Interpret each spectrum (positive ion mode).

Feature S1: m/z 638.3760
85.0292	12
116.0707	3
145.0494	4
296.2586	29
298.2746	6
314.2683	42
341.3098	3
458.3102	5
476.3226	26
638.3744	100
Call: A weak lead: Hex2Cer 18:1;O2, C30H55NO13, [M+H]+. RT = 4.4 min.
Peak assignments: 638.3744 = C30H56NO13+ precursor; 476.3226 = C24H46NO8+; 458.3102 = C24H44NO7+; 314.2683 = C18H36NO3+; 298.2746 = C18H36NO2+; 296.2586 = C18H34NO2+; 145.0494 = C6H9O4+; 116.0707 = C5H10NO2+; 85.0292 = C4H5O2+

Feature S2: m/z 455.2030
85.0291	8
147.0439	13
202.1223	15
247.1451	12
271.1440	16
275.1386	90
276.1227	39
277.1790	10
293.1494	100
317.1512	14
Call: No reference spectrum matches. No formula scored well. Losses from the precursor: C6H10O5 to 293.1494, C6H12O6 to 275.1386. RT = 4.5 min

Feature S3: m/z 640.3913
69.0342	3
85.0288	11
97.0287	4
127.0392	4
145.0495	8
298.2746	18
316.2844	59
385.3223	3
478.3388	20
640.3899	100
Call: C30H58NO13+; most likely C30H57NO13 as [M+H]+. No structure assigned. RT = 4.5 min.
Peak assignments: 640.3899 = C30H58NO13+ precursor; 478.3388 = C24H48NO8+; 316.2844 = C18H38NO3+; 298.2746 = C18H36NO2+; 145.0495 = C6H9O4+; 127.0392 = C6H7O3+; 97.0287 = C5H5O2+; 85.0288 = C4H5O2+; 69.0342 = C4H5O+

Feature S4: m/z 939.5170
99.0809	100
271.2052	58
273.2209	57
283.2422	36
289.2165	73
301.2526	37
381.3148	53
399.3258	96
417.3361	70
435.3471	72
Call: [M+H]+ of C45H78O20; a weak lead is chamaeliroside E, CC(C)C(O)C(O)CC(C)C1C(OC2OC(CO)C(O)C(O)C2O)CC2C3CC(O)C4CC(OC5OC(COC6OC(CO)C(O)C(O)C6O)C(O)C(O)C5O)CCC4(C)C3CCC21C or something close to it. Likely class: Steroids and steroid derivatives. RT = 4.7 min.
Candidates for C45H78O20 [M+H]+, with the chance of each: 35% chamaeliroside E, CC(C)C(O)C(O)CC(C)C1C(OC2OC(CO)C(O)C(O)C2O)CC2C3CC(O)C4CC(OC5OC(COC6OC(CO)C(O)C(O)C6O)C(O)C(O)C5O)CCC4(C)C3CCC21C; 3% CC(C)C(O)C(O)CC(C)C1C(O)CC2C3CC(O)C4CC(OC5OC(COC6OC(COC7OC(CO)C(O)C(O)C7O)C(O)C(O)C6O)C(O)C(O)C5O)CCC4(C)C3CCC21C (in silico); 62% something else
Peak assignments: 435.3471 = C27H47O4+; 417.3361 = C27H45O3+; 399.3258 = C27H43O2+; 381.3148 = C27H41O+; 301.2526 = C21H33O+; 289.2165 = C19H29O2+; 283.2422 = C21H31+; 273.2209 = C19H29O+; 271.2052 = C19H27O+; 99.0809 = C6H11O+

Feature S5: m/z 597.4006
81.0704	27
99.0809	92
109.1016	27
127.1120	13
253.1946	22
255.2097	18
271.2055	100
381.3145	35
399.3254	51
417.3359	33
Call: C33H57O9+; most likely C33H56O9 as [M+H]+. No structure assigned. Likely class: Steroids and steroid derivatives. RT = 4.8 min.
Peak assignments: 417.3359 = C27H45O3+; 399.3254 = C27H43O2+; 271.2055 = C19H27O+; 253.1946 = C19H25+; 127.1120 = C8H15O+; 109.1016 = C8H13+; 99.0809 = C6H11O+; 81.0704 = C6H9+

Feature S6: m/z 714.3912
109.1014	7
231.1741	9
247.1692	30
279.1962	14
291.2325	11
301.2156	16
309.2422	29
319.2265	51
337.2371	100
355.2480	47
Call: C32H60NO16+; most likely C32H56O16 as [M+NH4]+. No structure assigned. RT = 4.8 min.
Peak assignments: 355.2480 = C20H35O5+; 337.2371 = C20H33O4+; 319.2265 = C20H31O3+; 309.2422 = C19H33O3+; 301.2156 = C20H29O2+; 291.2325 = C19H31O2+; 279.1962 = C17H27O3+; 247.1692 = C16H23O2+; 231.1741 = C16H23O+; 109.1014 = C8H13+

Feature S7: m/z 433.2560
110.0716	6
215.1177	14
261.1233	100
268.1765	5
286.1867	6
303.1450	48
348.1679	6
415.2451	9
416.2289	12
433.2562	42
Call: C21H33N6O4+; most likely C21H32N6O4 as [M+H]+. No structure assigned. RT = 4.9 min.
Peak assignments: 433.2562 = C21H33N6O4+ precursor; 416.2289 = C21H30N5O4+ loss of NH3; 415.2451 = C21H31N6O3+ loss of H2O; 303.1450 = C15H19N4O3+; 286.1867 = C12H24N5O3+; 268.1765 = C12H22N5O2+; 261.1233 = C14H17N2O3+; 215.1177 = C13H15N2O+; 110.0716 = C5H8N3+

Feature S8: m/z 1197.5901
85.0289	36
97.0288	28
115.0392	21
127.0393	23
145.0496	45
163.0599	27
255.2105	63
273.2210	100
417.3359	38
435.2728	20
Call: [M+H]+ of C56H92O27; a weak lead is CC1CCC2(OC1)OC1CC3C4CCC5CC(OC6OC(CO)C(OC7OC(CO)C(O)C(OC8OC(CO)C(O)C(OC9OCC(O)C(O)C9O)C8O)C7OC7OC(CO)C(O)C(O)C7O)C(O)C6O)CCC5(C)C4CCC3(C)C1C2C or something close to it. Likely class: Steroids and steroid derivatives. RT = 5.0 min.
Peak assignments: 417.3359 = C27H45O3+; 273.2210 = C19H29O+; 255.2105 = C19H27+; 163.0599 = C6H11O5+; 145.0496 = C6H9O4+; 127.0393 = C6H7O3+; 115.0392 = C5H7O3+; 97.0288 = C5H5O2+; 85.0289 = C4H5O2+

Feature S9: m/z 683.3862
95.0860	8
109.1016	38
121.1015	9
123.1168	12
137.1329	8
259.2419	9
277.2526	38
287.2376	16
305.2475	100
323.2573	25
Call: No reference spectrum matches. Tentative formulas, best first: C32H59O15+ 0.74. The first would be C32H58O15 as [M+H]+. If C32H59O15+: assigned ions: 323.2573 C20H35O3+, 305.2475 C20H33O2+, 287.2376 C20H31O+, 277.2526 C19H33O+, 259.2419 C19H31+, 137.1329 C10H17+, 123.1168 C9H15+, 121.1015 C9H13+, 109.1016 C8H13+, 95.0860 C7H11+. RT = 5.2 min

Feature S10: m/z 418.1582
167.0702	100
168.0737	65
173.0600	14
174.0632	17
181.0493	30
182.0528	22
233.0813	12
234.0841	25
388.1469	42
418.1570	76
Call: Composition C22H25O8+; not identified further. What was isolated is the M+1 isotope of that ion. RT = 5.2 min

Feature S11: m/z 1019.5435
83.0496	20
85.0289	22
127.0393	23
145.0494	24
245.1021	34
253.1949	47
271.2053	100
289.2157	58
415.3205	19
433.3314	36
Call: C50H83O21+; most likely C50H82O21 as [M+H]+. No structure assigned. Likely class: Steroids and steroid derivatives. RT = 5.2 min.
Peak assignments: 433.3314 = C27H45O4+; 415.3205 = C27H43O3+; 289.2157 = C19H29O2+; 271.2053 = C19H27O+; 253.1949 = C19H25+; 245.1021 = C11H17O6+; 145.0494 = C6H9O4+; 127.0393 = C6H7O3+; 85.0289 = C4H5O2+; 83.0496 = C5H7O+

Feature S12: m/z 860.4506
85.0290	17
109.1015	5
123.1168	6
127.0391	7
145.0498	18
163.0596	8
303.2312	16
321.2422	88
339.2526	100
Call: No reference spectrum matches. No formula scored well. Fragments with one fitting formula: 145.0498 C6H9O4+, 127.0391 C6H7O3+, 123.1168 C9H15+. RT = 5.3 min

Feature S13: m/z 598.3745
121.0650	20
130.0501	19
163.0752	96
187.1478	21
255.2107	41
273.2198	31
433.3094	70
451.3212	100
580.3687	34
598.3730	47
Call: Ion formula probably C35H52NO7+. RT = 5.3 min.
Peak assignments: 598.3730 = C35H52NO7+ precursor; 451.3212 = C30H43O3+; 433.3094 = C30H41O2+; 255.2107 = C19H27+; 187.1478 = C14H19+; 163.0752 = C10H11O2+; 130.0501 = C5H8NO3+; 121.0650 = C8H9O+

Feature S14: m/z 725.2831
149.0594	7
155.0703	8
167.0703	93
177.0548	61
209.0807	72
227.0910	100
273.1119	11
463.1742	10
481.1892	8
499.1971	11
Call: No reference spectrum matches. Tentative formulas, best first: C39H41N4O10+ 0.10. Fragments with one fitting formula: 167.0703 C9H11O3+, 155.0703 C8H11O3+. RT = 5.5 min

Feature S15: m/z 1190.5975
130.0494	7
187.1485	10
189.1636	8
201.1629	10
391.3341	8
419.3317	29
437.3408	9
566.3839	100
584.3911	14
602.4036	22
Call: Ion formula probably C57H92NO25+. Much of the strong signal is not assigned to this ion. RT = 5.5 min

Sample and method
Sample origin: Agave tequilana
Acquired on: Orbitrap Fusion
Run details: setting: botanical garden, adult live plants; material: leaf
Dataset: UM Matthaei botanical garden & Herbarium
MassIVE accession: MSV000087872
